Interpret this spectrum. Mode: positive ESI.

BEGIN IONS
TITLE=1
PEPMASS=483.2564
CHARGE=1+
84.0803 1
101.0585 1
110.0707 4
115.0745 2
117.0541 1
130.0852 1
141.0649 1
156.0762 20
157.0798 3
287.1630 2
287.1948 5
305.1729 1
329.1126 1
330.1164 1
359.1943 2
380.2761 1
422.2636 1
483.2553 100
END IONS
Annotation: Low-mass fragments fit 156.0762 C6H10N3O2+, 141.0649 C6H9N2O2+, 130.0852 C6H12NO2+, 115.0745 C6H11O2+, 110.0707 C5H8N3+, 84.0803 C5H10N+. Ranked ion formulas (unconfirmed): C21H35N6O7+ (73% of fragment height). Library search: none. RT = 366 s

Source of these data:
Source given for the study: environmental samples
Mass spectrometer: LTQ Orbitrap Elite
Setting: river water (Tijuana River)
Site: Tijuana River
Method: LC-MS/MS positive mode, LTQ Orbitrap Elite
Extract: PPL solid-phase extraction
Latitude and longitude as deposited: 32.55 N, 117.08 W
Material: seawater or river water
Study: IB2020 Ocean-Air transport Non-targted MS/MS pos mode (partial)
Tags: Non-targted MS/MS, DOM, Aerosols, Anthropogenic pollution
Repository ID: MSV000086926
